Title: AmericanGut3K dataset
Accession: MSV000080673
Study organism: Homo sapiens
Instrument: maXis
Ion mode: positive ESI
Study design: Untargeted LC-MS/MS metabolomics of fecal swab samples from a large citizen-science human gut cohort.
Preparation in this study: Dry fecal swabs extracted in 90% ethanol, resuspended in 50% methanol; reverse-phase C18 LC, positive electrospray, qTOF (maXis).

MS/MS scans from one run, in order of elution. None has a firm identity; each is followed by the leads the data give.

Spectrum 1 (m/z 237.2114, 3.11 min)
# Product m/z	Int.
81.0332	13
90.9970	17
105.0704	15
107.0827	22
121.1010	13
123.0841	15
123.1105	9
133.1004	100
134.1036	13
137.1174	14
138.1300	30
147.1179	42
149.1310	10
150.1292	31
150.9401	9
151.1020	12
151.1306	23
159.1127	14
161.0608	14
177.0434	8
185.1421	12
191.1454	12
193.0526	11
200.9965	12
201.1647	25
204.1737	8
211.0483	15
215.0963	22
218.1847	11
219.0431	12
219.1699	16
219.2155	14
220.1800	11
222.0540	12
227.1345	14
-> Unassigned.

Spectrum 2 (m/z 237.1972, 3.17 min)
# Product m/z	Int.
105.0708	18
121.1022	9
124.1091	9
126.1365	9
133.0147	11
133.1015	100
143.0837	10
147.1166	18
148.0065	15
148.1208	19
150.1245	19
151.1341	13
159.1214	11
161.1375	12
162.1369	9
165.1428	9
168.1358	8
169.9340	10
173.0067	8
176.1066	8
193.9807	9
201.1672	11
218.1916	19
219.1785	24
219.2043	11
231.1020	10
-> Low-mass fragments fit 147.1166 C11H15+, 133.1015 C10H13+.

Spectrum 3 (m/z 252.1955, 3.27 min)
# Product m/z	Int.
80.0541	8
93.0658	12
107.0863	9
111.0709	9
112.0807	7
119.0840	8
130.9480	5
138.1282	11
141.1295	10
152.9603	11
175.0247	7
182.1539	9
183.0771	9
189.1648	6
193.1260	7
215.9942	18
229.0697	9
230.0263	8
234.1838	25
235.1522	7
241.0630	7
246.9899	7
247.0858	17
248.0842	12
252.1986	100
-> Mass differences fit H2O to 234.1838. Low-mass fragments fit 138.1282 C9H16N+, 107.0863 C8H11+.

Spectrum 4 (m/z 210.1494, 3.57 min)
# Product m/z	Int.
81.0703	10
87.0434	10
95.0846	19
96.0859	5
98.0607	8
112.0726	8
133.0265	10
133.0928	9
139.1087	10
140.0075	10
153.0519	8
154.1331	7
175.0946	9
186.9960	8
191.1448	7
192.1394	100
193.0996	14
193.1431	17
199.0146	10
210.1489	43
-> Composition C12H20NO2+; not identified further.

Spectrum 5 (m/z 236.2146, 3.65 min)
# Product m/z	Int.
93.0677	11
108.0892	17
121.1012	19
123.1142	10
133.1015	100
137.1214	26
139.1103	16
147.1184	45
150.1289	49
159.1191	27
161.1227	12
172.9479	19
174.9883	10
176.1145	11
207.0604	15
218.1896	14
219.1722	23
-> Unknown.

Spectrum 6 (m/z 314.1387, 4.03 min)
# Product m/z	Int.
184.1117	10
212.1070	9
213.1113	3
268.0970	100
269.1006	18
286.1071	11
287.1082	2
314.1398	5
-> [M+H]+ of C18H19NO4, probably Coumarin 314, CCOC(=O)c1cc2cc3c4c(c2oc1=O)CCCN4CCC3. Likely class: Coumarins and derivatives. Confidence 0.89.
Ranked candidates for C18H19NO4 [M+H]+: Coumarin 314, CCOC(=O)c1cc2cc3c4c(c2oc1=O)CCCN4CCC3: 89% | something else: 11%
Peak assignments: m/z 184.1117 C13H14N+ (C5H6O4 lost) | m/z 212.1070 C14H14NO+ (C4H6O3 lost) | m/z 268.0970 C16H14NO3+ (C2H6O lost) | m/z 286.1071 C16H16NO4+ (C2H4 lost) | m/z 314.1398 C18H20NO4+ precursor

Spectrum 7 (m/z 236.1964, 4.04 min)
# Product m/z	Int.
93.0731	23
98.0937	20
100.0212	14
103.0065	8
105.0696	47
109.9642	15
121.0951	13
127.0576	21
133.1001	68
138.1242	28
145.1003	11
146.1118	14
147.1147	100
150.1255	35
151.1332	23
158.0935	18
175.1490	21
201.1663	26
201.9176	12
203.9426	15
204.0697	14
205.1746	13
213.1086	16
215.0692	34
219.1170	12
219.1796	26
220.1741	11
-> Unassigned.

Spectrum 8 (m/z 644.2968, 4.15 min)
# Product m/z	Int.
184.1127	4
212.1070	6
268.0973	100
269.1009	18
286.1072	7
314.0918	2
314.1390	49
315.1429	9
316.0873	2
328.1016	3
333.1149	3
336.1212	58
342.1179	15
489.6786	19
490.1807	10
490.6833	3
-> [2M+NH4]+ of C18H19NO4, probably Coumarin 314, CCOC(=O)c1cc2cc3c4c(c2oc1=O)CCCN4CCC3. Likely class: Coumarins and derivatives. This ion alone may not settle the call. Confidence 0.82.
Peak assignments: m/z 184.1127 C13H14N+ | m/z 212.1070 C14H14NO+ | m/z 268.0973 C16H14NO3+ (piece *C(=O)c1cc2cc3c4c(c2oc1=O)CCCN4CCC3) | m/z 286.1072 C16H16NO4+ (piece *OC(=O)c1cc2cc3c4c(c2oc1=O)CCCN4CCC3) | m/z 314.1390 C18H20NO4+ | m/z 336.1212 C20H18NO4+ | m/z 342.1179 C15H20NO8+

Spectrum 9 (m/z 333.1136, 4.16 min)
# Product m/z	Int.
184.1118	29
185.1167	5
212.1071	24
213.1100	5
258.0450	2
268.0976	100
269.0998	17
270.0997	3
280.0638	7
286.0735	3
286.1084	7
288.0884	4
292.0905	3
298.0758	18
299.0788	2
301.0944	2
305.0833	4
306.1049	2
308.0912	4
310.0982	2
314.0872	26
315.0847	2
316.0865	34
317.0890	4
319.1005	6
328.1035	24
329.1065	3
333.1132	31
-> Reads as metal adduct ion. Confidence 0.62.

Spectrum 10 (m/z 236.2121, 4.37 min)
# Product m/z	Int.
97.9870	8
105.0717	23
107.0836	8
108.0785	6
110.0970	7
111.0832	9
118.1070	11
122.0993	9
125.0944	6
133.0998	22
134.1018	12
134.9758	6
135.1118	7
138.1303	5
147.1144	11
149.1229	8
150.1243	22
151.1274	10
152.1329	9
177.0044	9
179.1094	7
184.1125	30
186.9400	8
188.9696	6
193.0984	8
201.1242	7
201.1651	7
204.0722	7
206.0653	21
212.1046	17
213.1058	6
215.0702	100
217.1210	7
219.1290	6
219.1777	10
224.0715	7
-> Low-mass fragments fit 110.0970 C7H12N+.

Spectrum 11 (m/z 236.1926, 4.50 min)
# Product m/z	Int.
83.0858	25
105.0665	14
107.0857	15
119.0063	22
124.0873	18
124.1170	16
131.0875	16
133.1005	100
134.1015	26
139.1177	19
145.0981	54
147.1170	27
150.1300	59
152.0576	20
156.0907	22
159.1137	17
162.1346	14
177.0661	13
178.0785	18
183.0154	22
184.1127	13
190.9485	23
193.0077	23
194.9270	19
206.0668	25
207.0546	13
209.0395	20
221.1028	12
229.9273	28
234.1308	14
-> Not annotated.

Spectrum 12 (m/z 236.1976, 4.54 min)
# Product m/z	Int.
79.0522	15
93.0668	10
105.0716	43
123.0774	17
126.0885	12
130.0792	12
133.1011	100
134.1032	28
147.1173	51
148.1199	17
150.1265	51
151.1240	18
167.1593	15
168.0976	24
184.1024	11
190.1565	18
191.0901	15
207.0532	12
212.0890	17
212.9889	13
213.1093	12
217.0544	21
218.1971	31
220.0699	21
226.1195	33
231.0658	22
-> Mass differences fit C2H6O to 190.1565.

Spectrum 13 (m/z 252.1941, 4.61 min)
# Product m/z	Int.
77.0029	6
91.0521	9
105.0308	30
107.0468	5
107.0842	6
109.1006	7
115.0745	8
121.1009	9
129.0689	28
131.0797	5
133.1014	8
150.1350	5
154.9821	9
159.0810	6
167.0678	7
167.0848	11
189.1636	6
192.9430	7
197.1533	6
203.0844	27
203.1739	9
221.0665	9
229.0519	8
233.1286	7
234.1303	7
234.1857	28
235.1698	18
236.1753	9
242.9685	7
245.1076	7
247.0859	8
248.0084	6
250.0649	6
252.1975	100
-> Low-mass fragments fit 133.1014 C10H13+, 121.1009 C9H13+, 109.1006 C8H13+.

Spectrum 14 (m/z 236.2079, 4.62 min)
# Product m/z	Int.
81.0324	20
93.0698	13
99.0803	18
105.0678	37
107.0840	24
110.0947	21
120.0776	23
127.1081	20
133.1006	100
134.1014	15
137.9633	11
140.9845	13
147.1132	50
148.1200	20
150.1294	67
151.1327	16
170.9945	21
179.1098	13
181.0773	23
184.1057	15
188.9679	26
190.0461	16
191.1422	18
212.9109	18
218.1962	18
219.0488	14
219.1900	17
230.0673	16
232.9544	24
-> Mass differences fit H2O to 218.1962.

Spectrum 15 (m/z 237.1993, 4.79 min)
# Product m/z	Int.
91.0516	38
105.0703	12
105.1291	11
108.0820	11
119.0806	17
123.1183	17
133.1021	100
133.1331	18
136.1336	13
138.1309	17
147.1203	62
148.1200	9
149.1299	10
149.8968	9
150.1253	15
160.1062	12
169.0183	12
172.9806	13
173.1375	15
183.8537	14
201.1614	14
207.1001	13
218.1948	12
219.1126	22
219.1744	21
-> Low-mass fragments fit 133.1331 C6H17N2O+.

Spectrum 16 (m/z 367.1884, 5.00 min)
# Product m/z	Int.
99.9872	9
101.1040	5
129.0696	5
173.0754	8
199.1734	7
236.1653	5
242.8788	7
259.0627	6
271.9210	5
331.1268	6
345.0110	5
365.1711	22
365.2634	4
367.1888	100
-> Tentative composition C21H28NaO4+. This ion alone may not settle the call.
